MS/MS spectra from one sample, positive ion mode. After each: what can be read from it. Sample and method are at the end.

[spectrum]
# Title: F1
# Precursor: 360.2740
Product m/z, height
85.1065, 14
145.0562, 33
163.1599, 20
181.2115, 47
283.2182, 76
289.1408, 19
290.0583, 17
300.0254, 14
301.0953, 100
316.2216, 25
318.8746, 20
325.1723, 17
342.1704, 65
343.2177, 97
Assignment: Ion formula C19H38NO5+; adduct and structure open. This scan alone may not settle the call. Much of the strong signal is not assigned to this ion. Elutes at 366 s.

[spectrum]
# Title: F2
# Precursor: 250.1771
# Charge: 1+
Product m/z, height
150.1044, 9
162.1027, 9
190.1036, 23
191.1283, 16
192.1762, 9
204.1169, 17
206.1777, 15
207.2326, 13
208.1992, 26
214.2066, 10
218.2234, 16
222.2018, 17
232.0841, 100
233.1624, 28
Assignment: Ion formula probably C13H25NNaO2+. This ion alone may not settle the call. Much of the strong signal is not assigned to this ion. Elutes at 379 s.

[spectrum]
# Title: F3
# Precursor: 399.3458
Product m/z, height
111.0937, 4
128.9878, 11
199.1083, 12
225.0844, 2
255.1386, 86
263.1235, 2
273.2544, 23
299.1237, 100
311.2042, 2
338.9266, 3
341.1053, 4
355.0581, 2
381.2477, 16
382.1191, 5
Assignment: Ion formula C24H47O4+; adduct and structure open. This scan alone may not settle the call. Much of the strong signal is not assigned to this ion. Elutes at 392 s.

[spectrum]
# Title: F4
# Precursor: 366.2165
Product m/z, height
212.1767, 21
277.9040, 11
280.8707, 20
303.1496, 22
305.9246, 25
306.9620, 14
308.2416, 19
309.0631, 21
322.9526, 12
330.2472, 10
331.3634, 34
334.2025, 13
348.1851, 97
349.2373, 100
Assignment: Ion formula C22H28N3O2+; adduct and structure open. This scan alone may not settle the call. Elutes at 393 s.

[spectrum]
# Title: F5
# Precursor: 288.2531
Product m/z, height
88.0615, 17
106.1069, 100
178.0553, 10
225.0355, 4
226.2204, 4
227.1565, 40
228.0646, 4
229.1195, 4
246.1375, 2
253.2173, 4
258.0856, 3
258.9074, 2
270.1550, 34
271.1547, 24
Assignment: Ion formula probably C16H34NO3+. Much of the strong signal is not assigned to this ion. Elutes at 402 s.

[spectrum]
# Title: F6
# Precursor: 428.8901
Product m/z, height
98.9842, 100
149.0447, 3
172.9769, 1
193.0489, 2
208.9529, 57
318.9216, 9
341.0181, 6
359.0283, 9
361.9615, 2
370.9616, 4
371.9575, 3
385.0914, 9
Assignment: Ion formula C9H16Cl6O4P+; adduct and structure open. Elutes at 407 s.

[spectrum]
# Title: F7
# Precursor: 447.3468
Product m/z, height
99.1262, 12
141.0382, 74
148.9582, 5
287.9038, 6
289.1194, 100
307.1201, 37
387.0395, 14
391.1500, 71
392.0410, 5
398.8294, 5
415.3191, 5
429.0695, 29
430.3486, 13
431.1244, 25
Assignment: Ion formula probably C28H47O4+. Much of the strong signal is not assigned to this ion. Elutes at 448 s.

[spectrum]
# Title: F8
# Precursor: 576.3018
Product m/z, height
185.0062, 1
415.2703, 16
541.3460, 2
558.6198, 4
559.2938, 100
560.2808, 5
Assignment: Ion formula C27H46NO12+; adduct and structure open. This scan alone may not settle the call. Elutes at 463 s.

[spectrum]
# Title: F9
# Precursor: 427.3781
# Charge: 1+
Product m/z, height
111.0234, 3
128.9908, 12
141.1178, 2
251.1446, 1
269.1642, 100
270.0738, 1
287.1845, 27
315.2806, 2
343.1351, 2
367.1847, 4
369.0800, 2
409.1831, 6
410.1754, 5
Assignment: Ion formula C26H51O4+; adduct and structure open. This scan alone may not settle the call. Much of the strong signal is not assigned to this ion. Elutes at 473 s.

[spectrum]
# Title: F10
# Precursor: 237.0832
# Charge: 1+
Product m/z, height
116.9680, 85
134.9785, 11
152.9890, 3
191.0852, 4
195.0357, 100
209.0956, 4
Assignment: Likely calcium adduct ion: CaC8H21O3S+. Elutes at 489 s.

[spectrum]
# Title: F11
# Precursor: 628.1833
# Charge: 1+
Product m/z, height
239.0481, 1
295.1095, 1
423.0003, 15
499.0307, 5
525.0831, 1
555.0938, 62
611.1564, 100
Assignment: Losses from the precursor: NH3 to 611.1564. Candidate ion formulas, none certain: C22H34N3O18+ (score 0.55, explains 100%); C25H35NNaO16+ (score 0.17, explains 100%); C34H30NO11+ (score 0.16, explains 96%). If C22H34N3O18+: peaks explained: 611.1564 C22H31N2O18+, 555.0938 C18H23N2O18+, 499.0307 C14H15N2O18+, 423.0003 C8H11N2O18+. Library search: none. Elutes at 491 s.

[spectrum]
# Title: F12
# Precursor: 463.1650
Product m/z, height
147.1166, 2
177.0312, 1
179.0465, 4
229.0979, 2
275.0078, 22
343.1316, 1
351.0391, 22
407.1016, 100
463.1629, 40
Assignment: Losses from the precursor: C4H8 to 407.1016. Candidate ion formulas, none certain: C20H33O8P2+ (score 0.37, explains 100%). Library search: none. Elutes at 498 s.

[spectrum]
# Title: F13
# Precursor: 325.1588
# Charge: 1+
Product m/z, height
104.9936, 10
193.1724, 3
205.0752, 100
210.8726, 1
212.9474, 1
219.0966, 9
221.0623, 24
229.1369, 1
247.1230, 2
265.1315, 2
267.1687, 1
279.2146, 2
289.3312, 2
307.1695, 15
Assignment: Ion formula C24H21O+; adduct and structure open. This scan alone may not settle the call. Much of the strong signal is not assigned to this ion. Elutes at 512 s.

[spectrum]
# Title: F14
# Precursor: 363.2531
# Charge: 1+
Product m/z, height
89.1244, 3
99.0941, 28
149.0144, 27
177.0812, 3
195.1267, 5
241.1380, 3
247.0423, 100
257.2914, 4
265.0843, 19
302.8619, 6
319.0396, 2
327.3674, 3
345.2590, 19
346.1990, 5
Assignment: Ion formula probably C22H35O4+. This scan alone may not settle the call. Much of the strong signal is not assigned to this ion. Elutes at 513 s.

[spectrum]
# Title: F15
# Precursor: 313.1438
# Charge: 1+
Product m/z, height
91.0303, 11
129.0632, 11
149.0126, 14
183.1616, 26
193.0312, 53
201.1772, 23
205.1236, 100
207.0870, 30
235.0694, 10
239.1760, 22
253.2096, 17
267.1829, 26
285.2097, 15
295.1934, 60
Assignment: Ion formula probably C19H21O4+. This scan alone may not settle the call. Much of the strong signal is not assigned to this ion. Elutes at 521 s.

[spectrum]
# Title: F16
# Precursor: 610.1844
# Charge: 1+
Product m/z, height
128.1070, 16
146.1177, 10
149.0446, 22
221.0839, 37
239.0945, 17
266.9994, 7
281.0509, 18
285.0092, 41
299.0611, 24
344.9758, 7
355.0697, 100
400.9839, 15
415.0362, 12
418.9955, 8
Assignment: By mass alone: 149.0446 C5H9O5+, 146.1177 C7H16NO2+, 128.1070 C7H14NO+. Formula: undetermined. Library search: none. Elutes at 522 s.

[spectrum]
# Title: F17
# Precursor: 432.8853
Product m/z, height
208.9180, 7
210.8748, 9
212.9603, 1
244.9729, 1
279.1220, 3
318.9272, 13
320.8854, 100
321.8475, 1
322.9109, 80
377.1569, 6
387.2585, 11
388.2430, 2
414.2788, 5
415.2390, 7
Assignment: Reads as inorganic or metal-containing ion. This scan alone may not settle the call. Elutes at 537 s.

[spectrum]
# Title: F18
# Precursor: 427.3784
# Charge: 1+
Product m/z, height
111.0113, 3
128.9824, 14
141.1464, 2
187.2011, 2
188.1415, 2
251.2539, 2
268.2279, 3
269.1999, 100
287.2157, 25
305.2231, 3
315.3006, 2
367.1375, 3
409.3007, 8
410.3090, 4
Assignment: Ion formula C26H51O4+; adduct and structure open. This scan alone may not settle the call. Much of the strong signal is not assigned to this ion. Elutes at 548 s.

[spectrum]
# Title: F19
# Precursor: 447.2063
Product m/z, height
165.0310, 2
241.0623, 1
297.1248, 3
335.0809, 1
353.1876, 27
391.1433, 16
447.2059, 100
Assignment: Losses from the precursor: C4H8 to 391.1433. Candidate ion formulas, none certain: C21H37O6P2+ (score 0.40, explains 100%). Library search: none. Elutes at 578 s.

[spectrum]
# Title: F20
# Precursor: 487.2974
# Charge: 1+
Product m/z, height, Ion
263.0455, 1, 
319.1090, 23, C17H20O4P+
371.1604, 2, 
375.1715, 100, C21H28O4P+
431.1388, 2, 
431.2337, 12, C25H36O4P+
Assignment: Likely formula C29H43O4P ([M+H]+, ion C29H44O4P+). Likely class: Organic phosphoric acids and derivatives. Elutes at 594 s.
Candidates for C29H43O4P [M+H]+, with the chance of each: 0.32 CC(C)(C)c1cc2c(c(C(C)(C)C)c1)OP(=O)(O)Oc1c(cc(C(C)(C)C)cc1C(C)(C)C)C2; 0.68 none of these

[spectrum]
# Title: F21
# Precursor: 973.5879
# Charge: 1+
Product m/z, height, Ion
263.0472, 3, 
319.2435, 3, 
363.1801, 1, 
375.1453, 47, 
431.1952, 35, C17H37O8P2+
487.2674, 100, 
487.9949, 4, 
639.3063, 1, 
660.5147, 2, 
886.6306, 1, 
888.2618, 3, 
898.3267, 1, 
913.4985, 2, 
937.3262, 2, 
Assignment: Ion formula probably C58H87O8P2+. This scan alone may not settle the call. Elutes at 620 s.
Candidates for C29H43O4P [2M+H]+, with the chance of each: 0.30 CC(C)(C)c1cc2c(c(C(C)(C)C)c1)OP(=O)(O)Oc1c(cc(C(C)(C)C)cc1C(C)(C)C)C2; 0.70 none of these

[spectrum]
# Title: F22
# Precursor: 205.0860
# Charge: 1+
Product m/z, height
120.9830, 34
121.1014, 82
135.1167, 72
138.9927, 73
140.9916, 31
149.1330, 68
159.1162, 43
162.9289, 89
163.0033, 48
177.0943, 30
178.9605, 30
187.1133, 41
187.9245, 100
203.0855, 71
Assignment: Ion formula probably C12H13O3+. The call may need more than this one scan. Elutes at 739 s.

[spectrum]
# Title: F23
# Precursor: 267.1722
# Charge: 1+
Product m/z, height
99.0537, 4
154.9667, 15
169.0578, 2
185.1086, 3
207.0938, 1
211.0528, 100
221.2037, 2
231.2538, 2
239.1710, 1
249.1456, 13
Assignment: Ion formula C12H28O4P+; adduct and structure open. This scan alone may not settle the call. Much of the strong signal is not assigned to this ion. Elutes at 756 s.

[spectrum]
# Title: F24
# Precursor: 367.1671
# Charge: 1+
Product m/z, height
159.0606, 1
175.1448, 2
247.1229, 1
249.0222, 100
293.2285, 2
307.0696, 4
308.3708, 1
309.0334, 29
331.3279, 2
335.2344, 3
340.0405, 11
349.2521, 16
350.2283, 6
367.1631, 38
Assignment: Ion formula probably C24H24NaO2+. This ion alone may not settle the call. Much of the strong signal is not assigned to this ion. Elutes at 760 s.

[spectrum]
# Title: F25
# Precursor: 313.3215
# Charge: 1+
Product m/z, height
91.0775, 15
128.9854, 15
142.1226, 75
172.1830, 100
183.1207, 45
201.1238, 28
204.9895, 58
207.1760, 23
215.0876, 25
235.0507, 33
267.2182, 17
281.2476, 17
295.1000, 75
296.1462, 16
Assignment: Ion formula probably C19H41N2O+. Elutes at 764 s.

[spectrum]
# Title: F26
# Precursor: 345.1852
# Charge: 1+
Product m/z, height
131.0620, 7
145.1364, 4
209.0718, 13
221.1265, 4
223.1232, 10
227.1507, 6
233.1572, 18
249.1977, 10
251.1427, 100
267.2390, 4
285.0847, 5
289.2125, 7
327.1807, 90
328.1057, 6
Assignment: Ion formula probably C24H25O2+. This scan alone may not settle the call. Much of the strong signal is not assigned to this ion. Elutes at 765 s.

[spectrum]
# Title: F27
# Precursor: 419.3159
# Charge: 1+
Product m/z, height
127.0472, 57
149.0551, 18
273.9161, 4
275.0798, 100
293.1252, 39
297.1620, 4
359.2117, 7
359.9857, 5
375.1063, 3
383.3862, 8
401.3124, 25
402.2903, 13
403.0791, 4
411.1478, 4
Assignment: Ion formula C26H43O4+; adduct and structure open. This scan alone may not settle the call. Much of the strong signal is not assigned to this ion. Elutes at 766 s.

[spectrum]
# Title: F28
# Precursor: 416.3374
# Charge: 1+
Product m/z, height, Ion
97.1014, 2, C7H13+
103.0391, 7, C4H7O3+
125.0955, 1, C8H13O+
135.1163, 2, C10H15+
144.1018, 11, C7H14NO2+
145.0494, 22, C6H9O4+
149.1322, 2, C11H17+
204.1223, 2, C9H18NO4+
219.2104, 3, C16H27+
237.2209, 5, C16H29O+
339.2514, 6, C20H35O4+
345.9775, 2, 
357.2649, 2, C20H37O5+
416.3365, 100, C23H46NO5+ precursor
Assignment: Probably CAR 16:0;O, C23H45NO5, as [M+H]+. Elutes at 767 s.

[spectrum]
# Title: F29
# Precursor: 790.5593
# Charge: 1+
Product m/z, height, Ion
227.2152, 20, 
265.1089, 3, 
315.2847, 4, 
441.5340, 3, 
523.6929, 5, 
605.5641, 100, C36H78O4P+
691.0265, 4, 
692.5096, 12, 
705.9788, 4, 
727.8540, 4, 
730.4373, 5, 
731.6139, 6, 
769.1978, 3, 
773.5333, 80, C42H78O10P+
Assignment: Ion formula probably C42H81NO10P+. This scan alone may not settle the call. Elutes at 772 s.

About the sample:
Organism or sample type: Homo sapiens
Instrument: LTQ Orbitrap Velos
Strain: Calu-3
Method: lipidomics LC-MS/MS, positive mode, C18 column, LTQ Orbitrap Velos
Extract: MPLEx chloroform/methanol, organic phase (lipids)
Time: 0 h
Treatment: pandemic H1N1 influenza virus (Cal04)
Material: cultured lung cells, lipid extract
Title: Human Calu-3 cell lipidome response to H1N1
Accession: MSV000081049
